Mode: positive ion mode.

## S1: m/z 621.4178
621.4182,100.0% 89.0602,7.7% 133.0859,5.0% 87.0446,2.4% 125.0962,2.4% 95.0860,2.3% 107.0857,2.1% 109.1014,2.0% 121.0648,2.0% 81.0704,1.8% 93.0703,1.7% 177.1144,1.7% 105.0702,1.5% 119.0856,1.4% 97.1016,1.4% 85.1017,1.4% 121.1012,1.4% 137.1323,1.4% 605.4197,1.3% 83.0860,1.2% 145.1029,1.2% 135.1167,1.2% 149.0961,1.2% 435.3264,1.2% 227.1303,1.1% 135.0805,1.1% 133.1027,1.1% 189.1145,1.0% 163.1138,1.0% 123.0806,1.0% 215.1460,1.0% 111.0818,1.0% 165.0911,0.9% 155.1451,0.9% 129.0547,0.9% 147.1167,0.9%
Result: C30H62NaO11+; most likely C30H62O11 as [M+Na]+. No structure assigned. Another ion of the same compound would help confirm this. Estimated probability 0.76. RT 5.2 min.

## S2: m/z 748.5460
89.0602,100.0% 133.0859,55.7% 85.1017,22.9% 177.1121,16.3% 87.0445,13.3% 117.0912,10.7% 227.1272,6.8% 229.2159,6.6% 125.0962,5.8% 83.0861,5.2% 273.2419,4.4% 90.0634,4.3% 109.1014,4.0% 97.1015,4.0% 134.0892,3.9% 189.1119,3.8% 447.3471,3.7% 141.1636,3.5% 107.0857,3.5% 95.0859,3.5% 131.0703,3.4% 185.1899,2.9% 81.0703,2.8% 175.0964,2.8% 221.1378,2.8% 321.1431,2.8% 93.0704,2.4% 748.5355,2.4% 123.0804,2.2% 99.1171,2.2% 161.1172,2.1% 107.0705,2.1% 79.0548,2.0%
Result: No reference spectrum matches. Tentative formulas, best first: C40H79NO9P+ 0.22. By mass alone: 133.0859 C6H13O3+, 117.0912 C6H13O2+, 89.0602 C4H9O2+, 87.0445 C4H7O2+, 85.1017 C6H13+, 83.0861 C6H11+. RT 5.2 min.

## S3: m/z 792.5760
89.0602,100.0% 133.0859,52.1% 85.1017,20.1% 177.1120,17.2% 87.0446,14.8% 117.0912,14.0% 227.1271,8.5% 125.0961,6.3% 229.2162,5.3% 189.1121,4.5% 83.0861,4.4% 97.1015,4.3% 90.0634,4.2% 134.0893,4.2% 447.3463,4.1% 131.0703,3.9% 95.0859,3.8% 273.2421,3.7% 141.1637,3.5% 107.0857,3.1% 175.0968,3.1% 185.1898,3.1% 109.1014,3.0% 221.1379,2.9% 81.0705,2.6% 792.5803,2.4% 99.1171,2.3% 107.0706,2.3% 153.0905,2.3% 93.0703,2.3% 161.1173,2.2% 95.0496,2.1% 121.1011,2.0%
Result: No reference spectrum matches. No formula scored well. By mass alone: 133.0859 C6H13O3+, 117.0912 C6H13O2+, 89.0602 C4H9O2+, 87.0446 C4H7O2+, 85.1017 C6H13+. RT 5.2 min.

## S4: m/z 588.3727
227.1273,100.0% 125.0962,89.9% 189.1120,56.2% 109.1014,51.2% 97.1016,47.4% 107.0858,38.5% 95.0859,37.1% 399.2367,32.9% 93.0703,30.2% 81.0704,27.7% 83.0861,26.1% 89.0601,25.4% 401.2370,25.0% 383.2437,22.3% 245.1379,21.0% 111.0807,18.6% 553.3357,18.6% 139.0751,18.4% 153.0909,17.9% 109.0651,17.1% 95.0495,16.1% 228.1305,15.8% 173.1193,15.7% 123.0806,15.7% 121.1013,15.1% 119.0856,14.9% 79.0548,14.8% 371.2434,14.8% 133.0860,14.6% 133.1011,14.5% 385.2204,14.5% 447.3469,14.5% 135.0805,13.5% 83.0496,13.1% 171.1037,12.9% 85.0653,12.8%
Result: Best ion formula, uncertain: C30H54NO10+. RT 5.2 min.

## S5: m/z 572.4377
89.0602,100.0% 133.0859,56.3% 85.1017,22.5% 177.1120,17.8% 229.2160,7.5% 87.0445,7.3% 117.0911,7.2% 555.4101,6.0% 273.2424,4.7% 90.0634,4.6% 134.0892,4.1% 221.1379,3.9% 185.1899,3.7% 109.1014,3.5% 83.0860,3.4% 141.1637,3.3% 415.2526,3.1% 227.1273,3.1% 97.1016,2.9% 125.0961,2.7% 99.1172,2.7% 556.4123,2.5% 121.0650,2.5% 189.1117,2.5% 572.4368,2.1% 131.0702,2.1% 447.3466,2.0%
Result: Tentatively CCCCCCCCCCOCCOCCOCCOCCOCCOCCOCCOCCOCCO or a related isomer (C28H58O10, [M+NH4]+). Likely class: Organooxygen compounds. Estimated probability 0.51. RT 5.2 min.
Candidates for C28H58O10 [M+NH4]+, with the chance of each: 0.51 CCCCCCCCCCOCCOCCOCCOCCOCCOCCOCCOCCOCCO | 0.04 CC(C)CCCCCCCOCCOCCOCCOCCOCCOCCOCCOCCOCCO | 0.45 something else

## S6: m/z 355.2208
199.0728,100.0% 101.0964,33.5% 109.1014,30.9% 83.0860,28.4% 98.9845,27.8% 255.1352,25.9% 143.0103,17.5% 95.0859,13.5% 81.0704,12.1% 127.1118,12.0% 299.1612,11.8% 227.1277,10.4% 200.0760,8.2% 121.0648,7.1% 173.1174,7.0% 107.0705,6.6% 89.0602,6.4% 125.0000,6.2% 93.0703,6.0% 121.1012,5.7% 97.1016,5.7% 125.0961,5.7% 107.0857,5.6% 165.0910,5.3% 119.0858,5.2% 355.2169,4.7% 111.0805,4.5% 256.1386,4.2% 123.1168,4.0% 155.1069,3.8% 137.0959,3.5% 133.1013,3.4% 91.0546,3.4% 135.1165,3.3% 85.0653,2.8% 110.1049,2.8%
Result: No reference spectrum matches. No formula scored well. By mass alone: 173.1174 C9H17O3+, 127.1118 C8H15O+, 121.0648 C8H9O+, 109.1014 C8H13+, 101.0964 C6H13O+, 95.0859 C7H11+, 83.0860 C6H11+, 81.0704 C6H9+. RT 5.3 min.

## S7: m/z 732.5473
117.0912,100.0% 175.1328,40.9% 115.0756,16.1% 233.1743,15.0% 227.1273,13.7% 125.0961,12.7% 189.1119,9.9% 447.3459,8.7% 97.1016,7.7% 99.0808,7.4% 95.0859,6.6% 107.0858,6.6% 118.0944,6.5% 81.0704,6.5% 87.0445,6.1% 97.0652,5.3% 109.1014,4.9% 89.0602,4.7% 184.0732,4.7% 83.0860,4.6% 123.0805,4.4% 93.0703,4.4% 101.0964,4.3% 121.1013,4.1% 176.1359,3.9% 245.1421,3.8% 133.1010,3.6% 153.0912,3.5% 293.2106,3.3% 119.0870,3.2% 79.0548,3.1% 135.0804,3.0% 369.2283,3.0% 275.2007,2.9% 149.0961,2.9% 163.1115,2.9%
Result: Tentatively PPG (12), CC(O)COC(C)COC(C)COC(C)COC(C)COC(C)COC(C)COC(C)COC(C)COC(C)COC(C)COC(C)CO (C36H74O13, [M+NH4]+). Likely class: Organooxygen compounds. Estimated probability 0.69. RT 5.0 min.
Candidates for C36H74O13 [M+NH4]+, with the chance of each: 0.69 PPG (12), CC(O)COC(C)COC(C)COC(C)COC(C)COC(C)COC(C)COC(C)COC(C)COC(C)COC(C)COC(C)CO | 0.05 OCCCOCCCOCCCOCCCOCCCOCCCOCCCOCCCOCCCOCCCOCCCOCCCO | 0.26 something else

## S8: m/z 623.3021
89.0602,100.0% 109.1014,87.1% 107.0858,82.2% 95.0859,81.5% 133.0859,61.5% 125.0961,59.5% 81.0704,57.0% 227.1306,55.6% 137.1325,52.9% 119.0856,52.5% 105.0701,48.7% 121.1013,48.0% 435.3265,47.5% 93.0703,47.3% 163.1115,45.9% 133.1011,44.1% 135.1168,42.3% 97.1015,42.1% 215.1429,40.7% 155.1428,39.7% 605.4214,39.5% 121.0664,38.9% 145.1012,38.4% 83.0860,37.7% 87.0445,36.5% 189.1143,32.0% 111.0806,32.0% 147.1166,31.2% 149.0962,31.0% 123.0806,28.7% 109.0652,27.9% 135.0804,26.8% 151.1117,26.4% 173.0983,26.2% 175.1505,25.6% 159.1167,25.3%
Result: Tentatively (AA-BD)3 cyclic, O=C1CCCCC(=O)OCCCCOC(=O)CCCCC(=O)OCCCCOC(=O)CCCCC(=O)OCCCCO1 (C30H48O12, [M+Na]+). Another ion of the same compound would help confirm this. Estimated probability 0.55. RT 5.2 min.

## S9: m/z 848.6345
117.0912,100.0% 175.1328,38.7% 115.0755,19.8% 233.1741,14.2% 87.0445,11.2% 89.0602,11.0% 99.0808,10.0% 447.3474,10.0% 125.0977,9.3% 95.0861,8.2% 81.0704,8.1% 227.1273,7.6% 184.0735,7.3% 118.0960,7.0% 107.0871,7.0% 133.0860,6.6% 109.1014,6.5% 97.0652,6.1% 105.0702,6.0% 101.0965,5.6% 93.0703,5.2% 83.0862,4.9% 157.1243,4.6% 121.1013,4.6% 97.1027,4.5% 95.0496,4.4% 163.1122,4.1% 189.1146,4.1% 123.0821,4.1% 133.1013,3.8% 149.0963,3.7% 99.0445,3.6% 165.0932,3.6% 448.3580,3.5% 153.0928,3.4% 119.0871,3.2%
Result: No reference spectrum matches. No formula scored well. By mass alone: 133.0860 C6H13O3+, 117.0912 C6H13O2+, 115.0755 C6H11O2+, 99.0808 C6H11O+, 95.0861 C7H11+, 89.0602 C4H9O2+, 87.0445 C4H7O2+, 81.0704 C6H9+. RT 5.3 min.

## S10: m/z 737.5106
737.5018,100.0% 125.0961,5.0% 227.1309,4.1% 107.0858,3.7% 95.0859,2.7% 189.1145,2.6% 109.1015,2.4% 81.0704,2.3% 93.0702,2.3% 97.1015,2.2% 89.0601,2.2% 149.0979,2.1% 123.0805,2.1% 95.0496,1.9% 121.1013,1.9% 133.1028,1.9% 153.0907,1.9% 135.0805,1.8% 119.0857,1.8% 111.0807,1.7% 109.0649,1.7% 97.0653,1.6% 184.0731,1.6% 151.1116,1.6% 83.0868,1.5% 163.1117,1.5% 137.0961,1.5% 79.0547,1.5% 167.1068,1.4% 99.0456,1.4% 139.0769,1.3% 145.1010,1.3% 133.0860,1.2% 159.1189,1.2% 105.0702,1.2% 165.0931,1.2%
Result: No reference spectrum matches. No formula scored well. By mass alone: 109.1015 C8H13+, 107.0858 C8H11+, 97.1015 C7H13+, 95.0859 C7H11+, 95.0496 C6H7O+, 93.0702 C7H9+, 89.0601 C4H9O2+, 81.0704 C6H9+. RT 5.0 min.

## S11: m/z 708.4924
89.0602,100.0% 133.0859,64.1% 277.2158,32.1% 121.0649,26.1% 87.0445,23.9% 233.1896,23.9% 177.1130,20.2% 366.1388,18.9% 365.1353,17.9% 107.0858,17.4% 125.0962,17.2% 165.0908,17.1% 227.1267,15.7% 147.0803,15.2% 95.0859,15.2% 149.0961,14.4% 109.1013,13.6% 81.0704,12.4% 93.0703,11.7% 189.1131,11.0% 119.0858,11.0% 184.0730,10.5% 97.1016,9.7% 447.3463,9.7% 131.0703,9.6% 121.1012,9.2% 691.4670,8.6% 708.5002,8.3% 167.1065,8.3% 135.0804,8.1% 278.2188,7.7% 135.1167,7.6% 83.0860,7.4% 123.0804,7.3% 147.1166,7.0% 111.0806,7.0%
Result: Tentatively Octoxynol-11, CC(C)(C)CC(C)(C)c1ccc(OCCOCCOCCOCCOCCOCCOCCOCCOCCOCCOCCO)cc1 (C36H66O12, [M+NH4]+). Estimated probability 0.52. RT 5.3 min.
Candidates for C36H66O12 [M+NH4]+, with the chance of each: 0.52 Octoxynol-11, CC(C)(C)CC(C)(C)c1ccc(OCCOCCOCCOCCOCCOCCOCCOCCOCCOCCOCCO)cc1 | 0.08 CCCCCCCCc1ccc(OCCOCCOCCOCCOCCOCCOCCOCCOCCOCCOCCO)cc1 | 0.40 something else

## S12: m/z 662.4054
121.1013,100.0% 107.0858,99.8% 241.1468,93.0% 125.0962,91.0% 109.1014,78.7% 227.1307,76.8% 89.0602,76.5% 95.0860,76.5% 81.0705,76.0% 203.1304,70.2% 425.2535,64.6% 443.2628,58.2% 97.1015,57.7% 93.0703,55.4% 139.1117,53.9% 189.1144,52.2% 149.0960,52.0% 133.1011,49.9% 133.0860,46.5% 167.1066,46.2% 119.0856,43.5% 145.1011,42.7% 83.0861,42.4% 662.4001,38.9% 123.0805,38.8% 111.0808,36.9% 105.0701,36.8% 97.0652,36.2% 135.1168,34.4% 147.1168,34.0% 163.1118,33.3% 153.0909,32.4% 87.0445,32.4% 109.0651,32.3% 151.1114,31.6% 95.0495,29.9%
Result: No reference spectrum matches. No formula scored well. By mass alone: 121.1013 C9H13+, 109.1014 C8H13+, 107.0858 C8H11+, 97.1015 C7H13+, 95.0860 C7H11+, 93.0703 C7H9+, 89.0602 C4H9O2+, 81.0705 C6H9+. RT 5.2 min.

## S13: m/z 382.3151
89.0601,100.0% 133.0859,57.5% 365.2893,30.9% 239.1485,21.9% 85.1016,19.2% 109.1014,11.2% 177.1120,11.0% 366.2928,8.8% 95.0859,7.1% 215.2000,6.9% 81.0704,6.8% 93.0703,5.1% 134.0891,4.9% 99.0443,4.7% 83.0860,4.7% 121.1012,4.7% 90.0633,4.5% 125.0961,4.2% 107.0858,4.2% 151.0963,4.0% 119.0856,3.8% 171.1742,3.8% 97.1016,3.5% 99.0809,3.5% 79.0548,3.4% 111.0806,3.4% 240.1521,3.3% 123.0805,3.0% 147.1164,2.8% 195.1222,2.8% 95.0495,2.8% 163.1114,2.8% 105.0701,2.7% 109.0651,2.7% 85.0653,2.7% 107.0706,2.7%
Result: Tentatively 3,6,9,12,15-Pentaoxatetracosan-1-ol, CCCCCCCCCOCCOCCOCCOCCOCCO or a related isomer (C19H40O6, [M+NH4]+). Likely class: Organooxygen compounds. Estimated probability 0.51. RT 5.1 min.
Candidates for C19H40O6 [M+NH4]+, with the chance of each: 0.32 3,6,9,12,15-Pentaoxatetracosan-1-ol, CCCCCCCCCOCCOCCOCCOCCOCCO | 0.68 something else

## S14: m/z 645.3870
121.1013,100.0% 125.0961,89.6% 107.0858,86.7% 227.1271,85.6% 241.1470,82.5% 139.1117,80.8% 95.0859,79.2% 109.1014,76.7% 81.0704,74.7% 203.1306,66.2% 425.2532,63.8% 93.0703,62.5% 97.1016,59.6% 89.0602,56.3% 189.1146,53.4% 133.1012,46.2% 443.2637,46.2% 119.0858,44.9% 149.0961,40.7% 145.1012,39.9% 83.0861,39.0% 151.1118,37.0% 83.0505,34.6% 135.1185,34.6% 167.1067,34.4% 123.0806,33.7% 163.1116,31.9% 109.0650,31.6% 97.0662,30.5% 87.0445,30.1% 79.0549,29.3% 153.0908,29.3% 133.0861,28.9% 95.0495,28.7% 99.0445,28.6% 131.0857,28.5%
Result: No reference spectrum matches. No formula scored well. By mass alone: 139.1117 C9H15O+, 121.1013 C9H13+, 109.1014 C8H13+, 107.0858 C8H11+, 97.1016 C7H13+, 95.0859 C7H11+, 93.0703 C7H9+, 81.0704 C6H9+. RT 5.2 min.

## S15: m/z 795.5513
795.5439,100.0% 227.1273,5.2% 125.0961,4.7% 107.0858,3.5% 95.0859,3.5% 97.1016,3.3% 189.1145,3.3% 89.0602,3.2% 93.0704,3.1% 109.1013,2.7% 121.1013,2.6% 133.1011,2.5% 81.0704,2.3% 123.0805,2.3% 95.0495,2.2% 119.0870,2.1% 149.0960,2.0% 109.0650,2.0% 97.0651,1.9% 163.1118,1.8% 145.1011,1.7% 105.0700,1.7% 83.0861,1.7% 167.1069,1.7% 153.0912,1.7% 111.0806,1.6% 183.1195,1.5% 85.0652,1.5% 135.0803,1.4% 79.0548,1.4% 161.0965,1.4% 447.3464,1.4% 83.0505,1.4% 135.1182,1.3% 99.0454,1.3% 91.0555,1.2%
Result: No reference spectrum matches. No formula scored well. By mass alone: 133.1011 C10H13+, 121.1013 C9H13+, 109.1013 C8H13+, 107.0858 C8H11+, 97.1016 C7H13+, 95.0859 C7H11+, 93.0704 C7H9+, 89.0602 C4H9O2+. RT 5.2 min.

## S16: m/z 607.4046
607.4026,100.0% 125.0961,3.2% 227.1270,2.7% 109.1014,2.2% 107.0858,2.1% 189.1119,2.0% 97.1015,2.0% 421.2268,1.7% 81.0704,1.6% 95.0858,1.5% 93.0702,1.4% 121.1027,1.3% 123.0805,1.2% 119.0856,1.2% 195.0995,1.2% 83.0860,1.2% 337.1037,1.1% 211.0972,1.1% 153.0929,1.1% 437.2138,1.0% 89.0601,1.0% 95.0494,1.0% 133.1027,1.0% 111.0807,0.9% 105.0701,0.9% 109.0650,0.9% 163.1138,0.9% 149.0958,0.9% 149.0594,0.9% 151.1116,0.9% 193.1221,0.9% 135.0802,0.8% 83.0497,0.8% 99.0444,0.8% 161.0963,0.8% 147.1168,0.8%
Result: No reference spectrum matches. No formula scored well. By mass alone: 119.0856 C9H11+, 109.1014 C8H13+, 107.0858 C8H11+, 97.1015 C7H13+, 95.0858 C7H11+, 93.0702 C7H9+, 83.0860 C6H11+, 81.0704 C6H9+. RT 5.1 min.

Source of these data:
Species named by the depositors: Bike
MS platform: Q Exactive
Study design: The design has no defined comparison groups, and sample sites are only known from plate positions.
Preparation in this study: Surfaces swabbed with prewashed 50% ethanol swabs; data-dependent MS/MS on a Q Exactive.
Run details: setting: bike and helmet surfaces; extract: 50% ethanol swab; material: swab of bike, helmet or lock surface
Title: Wide MS Course Human Habitat Group 1
